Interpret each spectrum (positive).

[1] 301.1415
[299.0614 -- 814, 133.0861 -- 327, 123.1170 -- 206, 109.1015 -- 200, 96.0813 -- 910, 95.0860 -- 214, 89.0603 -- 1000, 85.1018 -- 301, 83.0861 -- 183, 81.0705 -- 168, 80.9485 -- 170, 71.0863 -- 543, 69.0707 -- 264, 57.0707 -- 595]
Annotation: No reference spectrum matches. No confident formula. Small ions: 123.1170 C9H15+, 109.1015 C8H13+, 96.0813 C6H10N+, 95.0860 C7H11+, 89.0603 C4H9O2+, 85.1018 C6H13+, 83.0861 C6H11+, 81.0705 C6H9+, 71.0863 C5H11+, 69.0707 C5H9+, 57.0707 C4H9+. Possible markers: 89.0603 (polyethylene glycol unit). Elutes at 960 s.

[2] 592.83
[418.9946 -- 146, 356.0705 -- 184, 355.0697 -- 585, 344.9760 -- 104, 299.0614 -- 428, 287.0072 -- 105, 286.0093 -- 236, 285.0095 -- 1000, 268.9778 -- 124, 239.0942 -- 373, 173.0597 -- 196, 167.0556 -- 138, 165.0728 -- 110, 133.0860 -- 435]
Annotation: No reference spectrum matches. No confident formula. Elutes at 961 s.

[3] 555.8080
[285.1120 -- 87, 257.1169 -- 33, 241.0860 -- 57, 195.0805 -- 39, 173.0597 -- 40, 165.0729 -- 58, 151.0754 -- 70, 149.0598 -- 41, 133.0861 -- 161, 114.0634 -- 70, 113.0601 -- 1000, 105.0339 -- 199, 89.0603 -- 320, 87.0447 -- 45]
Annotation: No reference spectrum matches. No confident formula. Small ions: 113.0601 C6H9O2+, 89.0603 C4H9O2+. Possible markers: 89.0603 (polyethylene glycol unit). Elutes at 963 s.

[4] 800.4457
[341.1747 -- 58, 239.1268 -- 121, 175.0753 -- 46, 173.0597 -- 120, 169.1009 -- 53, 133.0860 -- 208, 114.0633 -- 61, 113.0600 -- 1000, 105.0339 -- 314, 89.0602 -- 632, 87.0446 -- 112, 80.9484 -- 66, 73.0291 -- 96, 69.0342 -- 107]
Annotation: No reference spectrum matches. No confident formula. Small ions: 113.0600 C6H9O2+, 89.0602 C4H9O2+, 87.0446 C4H7O2+, 73.0291 C3H5O2+, 69.0342 C4H5O+. Possible markers: 89.0602 (polyethylene glycol unit). Elutes at 959 s.

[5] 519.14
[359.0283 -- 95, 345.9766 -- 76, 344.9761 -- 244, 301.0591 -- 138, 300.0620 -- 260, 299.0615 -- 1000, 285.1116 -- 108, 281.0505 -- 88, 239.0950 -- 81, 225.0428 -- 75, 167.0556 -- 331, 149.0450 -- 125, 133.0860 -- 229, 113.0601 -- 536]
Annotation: Likely metal adduct ion. This scan alone may not settle the call. Confidence 0.78. Elutes at 968 s.

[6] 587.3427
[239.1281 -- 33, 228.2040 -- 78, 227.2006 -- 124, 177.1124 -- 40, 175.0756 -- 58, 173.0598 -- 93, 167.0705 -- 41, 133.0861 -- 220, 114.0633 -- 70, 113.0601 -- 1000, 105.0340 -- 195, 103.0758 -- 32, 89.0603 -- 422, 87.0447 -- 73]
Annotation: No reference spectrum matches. No confident formula. Small ions: 113.0601 C6H9O2+, 89.0603 C4H9O2+, 87.0447 C4H7O2+. Possible markers: 89.0603 (polyethylene glycol unit). Elutes at 965 s.

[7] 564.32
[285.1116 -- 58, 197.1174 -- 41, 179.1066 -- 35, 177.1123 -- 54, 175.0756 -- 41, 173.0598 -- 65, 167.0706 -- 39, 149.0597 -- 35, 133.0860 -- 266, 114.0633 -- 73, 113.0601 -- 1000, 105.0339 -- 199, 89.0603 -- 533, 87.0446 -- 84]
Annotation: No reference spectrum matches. No confident formula. Small ions: 113.0601 C6H9O2+, 89.0603 C4H9O2+, 87.0446 C4H7O2+. Possible markers: 89.0603 (polyethylene glycol unit). Elutes at 962 s.

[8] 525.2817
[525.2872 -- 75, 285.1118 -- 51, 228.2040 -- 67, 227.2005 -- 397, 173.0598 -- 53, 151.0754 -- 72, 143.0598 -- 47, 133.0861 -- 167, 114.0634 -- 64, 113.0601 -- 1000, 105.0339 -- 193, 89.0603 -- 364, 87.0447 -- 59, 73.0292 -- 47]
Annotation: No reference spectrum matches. No confident formula. Small ions: 113.0601 C6H9O2+, 89.0603 C4H9O2+, 87.0447 C4H7O2+. Possible markers: 89.0603 (polyethylene glycol unit). Elutes at 955 s.

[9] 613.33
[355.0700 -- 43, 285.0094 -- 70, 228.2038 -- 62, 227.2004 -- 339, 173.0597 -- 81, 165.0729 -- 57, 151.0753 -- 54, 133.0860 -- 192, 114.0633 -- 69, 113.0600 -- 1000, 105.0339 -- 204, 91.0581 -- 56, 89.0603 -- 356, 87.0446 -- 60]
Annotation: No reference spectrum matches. No confident formula. Small ions: 113.0600 C6H9O2+, 89.0603 C4H9O2+, 87.0446 C4H7O2+. Possible markers: 89.0603 (polyethylene glycol unit). Elutes at 953 s.

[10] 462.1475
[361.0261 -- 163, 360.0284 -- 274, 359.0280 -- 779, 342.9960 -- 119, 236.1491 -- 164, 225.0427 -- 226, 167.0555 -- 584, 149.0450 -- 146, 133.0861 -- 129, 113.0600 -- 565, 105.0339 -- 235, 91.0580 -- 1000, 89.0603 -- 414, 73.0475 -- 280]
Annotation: Likely siloxane background ion. Confidence 0.95. Elutes at 961 s.

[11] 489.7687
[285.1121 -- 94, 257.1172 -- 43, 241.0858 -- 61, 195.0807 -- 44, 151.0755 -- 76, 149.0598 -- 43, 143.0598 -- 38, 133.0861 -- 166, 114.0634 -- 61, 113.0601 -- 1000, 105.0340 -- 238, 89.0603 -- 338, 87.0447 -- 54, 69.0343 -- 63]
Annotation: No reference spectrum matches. No confident formula. Small ions: 113.0601 C6H9O2+, 89.0603 C4H9O2+, 87.0447 C4H7O2+, 69.0343 C4H5O+. Possible markers: 89.0603 (polyethylene glycol unit). Elutes at 965 s.

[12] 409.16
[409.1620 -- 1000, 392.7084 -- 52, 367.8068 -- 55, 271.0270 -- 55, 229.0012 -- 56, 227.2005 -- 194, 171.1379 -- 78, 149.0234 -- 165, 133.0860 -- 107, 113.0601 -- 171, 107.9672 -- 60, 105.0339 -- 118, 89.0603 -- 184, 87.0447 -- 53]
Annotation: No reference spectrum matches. No confident formula. Small ions: 113.0601 C6H9O2+, 89.0603 C4H9O2+, 87.0447 C4H7O2+. Possible markers: 89.0603 (polyethylene glycol unit). Elutes at 967 s.

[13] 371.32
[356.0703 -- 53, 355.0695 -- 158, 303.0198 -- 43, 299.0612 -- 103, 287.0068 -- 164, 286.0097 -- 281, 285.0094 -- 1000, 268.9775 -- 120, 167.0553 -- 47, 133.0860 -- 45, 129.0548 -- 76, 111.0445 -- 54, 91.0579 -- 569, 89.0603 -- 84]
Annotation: Likely siloxane background ion. Confidence 0.95. Elutes at 960 s.

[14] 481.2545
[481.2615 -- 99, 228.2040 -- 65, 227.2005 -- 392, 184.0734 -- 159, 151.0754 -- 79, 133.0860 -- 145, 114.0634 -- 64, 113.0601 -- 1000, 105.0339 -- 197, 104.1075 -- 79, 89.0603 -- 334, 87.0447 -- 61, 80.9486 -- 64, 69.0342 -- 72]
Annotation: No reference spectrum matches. No confident formula. Small ions: 113.0601 C6H9O2+, 104.1075 C5H14NO+, 89.0603 C4H9O2+, 87.0447 C4H7O2+, 69.0342 C4H5O+. Possible markers: 89.0603 (polyethylene glycol unit). Elutes at 967 s.

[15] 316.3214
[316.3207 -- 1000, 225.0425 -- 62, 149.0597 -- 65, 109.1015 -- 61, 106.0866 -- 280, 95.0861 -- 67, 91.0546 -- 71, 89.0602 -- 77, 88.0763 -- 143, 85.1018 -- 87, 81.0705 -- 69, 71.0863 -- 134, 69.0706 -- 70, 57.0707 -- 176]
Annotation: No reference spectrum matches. No confident formula. Small ions: 109.1015 C8H13+, 106.0866 C4H12NO2+, 95.0861 C7H11+, 91.0546 C7H7+, 89.0602 C4H9O2+, 88.0763 C4H10NO+, 85.1018 C6H13+, 81.0705 C6H9+, 71.0863 C5H11+, 69.0706 C5H9+, 57.0707 C4H9+. Possible markers: 91.0546 (benzyl or tropylium), 89.0602 (polyethylene glycol unit). Elutes at 962 s.

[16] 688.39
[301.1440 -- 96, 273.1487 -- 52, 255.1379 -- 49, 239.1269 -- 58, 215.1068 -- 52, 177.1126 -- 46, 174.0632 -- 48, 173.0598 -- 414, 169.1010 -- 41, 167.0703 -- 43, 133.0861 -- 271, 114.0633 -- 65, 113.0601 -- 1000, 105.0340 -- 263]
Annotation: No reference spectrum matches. No confident formula. Small ions: 113.0601 C6H9O2+. Elutes at 955 s.

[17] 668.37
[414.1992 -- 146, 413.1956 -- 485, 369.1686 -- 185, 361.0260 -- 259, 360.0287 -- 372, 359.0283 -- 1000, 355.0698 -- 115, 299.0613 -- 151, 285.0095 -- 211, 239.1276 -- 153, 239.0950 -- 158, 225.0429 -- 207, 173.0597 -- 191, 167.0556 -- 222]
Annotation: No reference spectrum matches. No confident formula. Elutes at 959 s.

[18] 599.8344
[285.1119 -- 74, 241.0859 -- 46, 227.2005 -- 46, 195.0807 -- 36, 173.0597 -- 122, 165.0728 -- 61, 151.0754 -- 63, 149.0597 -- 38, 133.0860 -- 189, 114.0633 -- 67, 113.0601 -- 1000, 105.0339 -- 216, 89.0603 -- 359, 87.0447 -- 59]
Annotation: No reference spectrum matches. No confident formula. Small ions: 113.0601 C6H9O2+, 89.0603 C4H9O2+, 87.0447 C4H7O2+. Possible markers: 89.0603 (polyethylene glycol unit). Elutes at 954 s.

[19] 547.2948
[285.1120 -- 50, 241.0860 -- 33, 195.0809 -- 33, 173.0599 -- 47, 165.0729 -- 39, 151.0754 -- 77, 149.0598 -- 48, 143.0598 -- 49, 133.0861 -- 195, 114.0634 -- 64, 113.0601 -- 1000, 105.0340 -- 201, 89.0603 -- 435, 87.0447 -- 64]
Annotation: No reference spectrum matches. No confident formula. Small ions: 113.0601 C6H9O2+, 89.0603 C4H9O2+, 87.0447 C4H7O2+. Possible markers: 89.0603 (polyethylene glycol unit). Elutes at 951 s.

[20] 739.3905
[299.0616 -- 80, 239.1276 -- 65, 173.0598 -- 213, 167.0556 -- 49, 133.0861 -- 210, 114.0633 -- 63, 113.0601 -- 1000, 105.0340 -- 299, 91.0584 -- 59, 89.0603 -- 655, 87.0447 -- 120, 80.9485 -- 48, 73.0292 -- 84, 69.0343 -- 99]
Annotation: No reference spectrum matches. No confident formula. Small ions: 113.0601 C6H9O2+, 89.0603 C4H9O2+, 87.0447 C4H7O2+, 73.0292 C3H5O2+, 69.0343 C4H5O+. Possible markers: 89.0603 (polyethylene glycol unit). Elutes at 961 s.

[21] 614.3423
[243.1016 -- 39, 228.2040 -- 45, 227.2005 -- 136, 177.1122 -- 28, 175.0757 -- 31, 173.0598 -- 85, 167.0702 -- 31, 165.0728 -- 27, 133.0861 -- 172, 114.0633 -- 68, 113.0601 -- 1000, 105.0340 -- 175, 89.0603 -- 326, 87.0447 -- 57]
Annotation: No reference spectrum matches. No confident formula. Small ions: 113.0601 C6H9O2+, 89.0603 C4H9O2+, 87.0447 C4H7O2+. Possible markers: 89.0603 (polyethylene glycol unit). Elutes at 966 s.

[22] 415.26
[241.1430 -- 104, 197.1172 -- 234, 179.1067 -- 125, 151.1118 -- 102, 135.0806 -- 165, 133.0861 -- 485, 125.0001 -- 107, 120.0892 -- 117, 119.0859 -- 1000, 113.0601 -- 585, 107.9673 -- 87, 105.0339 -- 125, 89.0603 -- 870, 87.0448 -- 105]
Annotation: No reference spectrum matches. No confident formula. Small ions: 135.0806 C9H11O+, 119.0859 C9H11+, 113.0601 C6H9O2+, 89.0603 C4H9O2+, 87.0448 C4H7O2+. Possible markers: 89.0603 (polyethylene glycol unit). Elutes at 959 s.

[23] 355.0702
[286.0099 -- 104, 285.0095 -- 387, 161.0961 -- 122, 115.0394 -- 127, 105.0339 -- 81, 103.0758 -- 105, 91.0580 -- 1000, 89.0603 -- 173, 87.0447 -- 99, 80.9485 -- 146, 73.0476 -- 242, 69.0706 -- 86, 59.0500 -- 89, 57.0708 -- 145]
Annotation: Likely siloxane background ion. Confidence 0.95. Elutes at 962 s.

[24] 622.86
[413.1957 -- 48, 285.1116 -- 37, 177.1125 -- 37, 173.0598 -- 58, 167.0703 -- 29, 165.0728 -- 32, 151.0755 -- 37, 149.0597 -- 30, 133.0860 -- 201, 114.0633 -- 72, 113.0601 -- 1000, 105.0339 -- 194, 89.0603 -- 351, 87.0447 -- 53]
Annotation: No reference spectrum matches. No confident formula. Small ions: 113.0601 C6H9O2+, 89.0603 C4H9O2+, 87.0447 C4H7O2+. Possible markers: 89.0603 (polyethylene glycol unit). Elutes at 957 s.

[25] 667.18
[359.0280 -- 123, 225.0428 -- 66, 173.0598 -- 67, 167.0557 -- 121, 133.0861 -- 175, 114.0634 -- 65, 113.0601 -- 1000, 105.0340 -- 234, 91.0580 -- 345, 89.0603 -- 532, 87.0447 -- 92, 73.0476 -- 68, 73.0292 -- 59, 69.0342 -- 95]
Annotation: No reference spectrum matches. No confident formula. Small ions: 113.0601 C6H9O2+, 89.0603 C4H9O2+, 87.0447 C4H7O2+, 73.0292 C3H5O2+, 69.0342 C4H5O+. Possible markers: 89.0603 (polyethylene glycol unit). Elutes at 952 s.

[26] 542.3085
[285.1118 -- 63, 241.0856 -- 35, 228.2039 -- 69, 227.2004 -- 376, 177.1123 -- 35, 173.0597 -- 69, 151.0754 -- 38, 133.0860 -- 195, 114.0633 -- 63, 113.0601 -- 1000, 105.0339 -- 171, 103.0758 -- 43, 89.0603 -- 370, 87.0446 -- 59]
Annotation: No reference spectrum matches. No confident formula. Small ions: 113.0601 C6H9O2+, 89.0603 C4H9O2+, 87.0446 C4H7O2+. Possible markers: 89.0603 (polyethylene glycol unit). Elutes at 962 s.

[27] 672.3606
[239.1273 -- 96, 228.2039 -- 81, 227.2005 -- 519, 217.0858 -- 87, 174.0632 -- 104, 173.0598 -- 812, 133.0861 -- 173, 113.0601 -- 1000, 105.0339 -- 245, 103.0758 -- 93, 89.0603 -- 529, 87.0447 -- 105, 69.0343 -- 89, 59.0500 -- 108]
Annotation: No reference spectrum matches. No confident formula. Small ions: 113.0601 C6H9O2+, 103.0758 C5H11O2+, 89.0603 C4H9O2+, 87.0447 C4H7O2+, 69.0343 C4H5O+, 59.0500 C3H7O+. Possible markers: 89.0603 (polyethylene glycol unit). Elutes at 963 s.

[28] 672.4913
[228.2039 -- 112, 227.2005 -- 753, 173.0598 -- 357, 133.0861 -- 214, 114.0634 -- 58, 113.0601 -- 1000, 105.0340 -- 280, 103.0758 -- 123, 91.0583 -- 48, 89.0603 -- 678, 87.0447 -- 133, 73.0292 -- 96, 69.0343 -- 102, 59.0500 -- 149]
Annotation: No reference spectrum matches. No confident formula. Small ions: 113.0601 C6H9O2+, 103.0758 C5H11O2+, 89.0603 C4H9O2+, 87.0447 C4H7O2+, 73.0292 C3H5O2+, 69.0343 C4H5O+, 59.0500 C3H7O+. Possible markers: 89.0603 (polyethylene glycol unit). Elutes at 951 s.

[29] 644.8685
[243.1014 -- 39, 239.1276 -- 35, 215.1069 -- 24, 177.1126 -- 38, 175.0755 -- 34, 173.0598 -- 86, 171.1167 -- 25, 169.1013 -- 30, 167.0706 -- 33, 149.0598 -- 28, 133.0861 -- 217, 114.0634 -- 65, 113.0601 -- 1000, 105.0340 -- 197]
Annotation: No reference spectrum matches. No confident formula. Small ions: 113.0601 C6H9O2+. Elutes at 964 s.

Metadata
Species: Entotheonella (enriched from Theonella swinhoei)
Instrument: Q Exactive
Study: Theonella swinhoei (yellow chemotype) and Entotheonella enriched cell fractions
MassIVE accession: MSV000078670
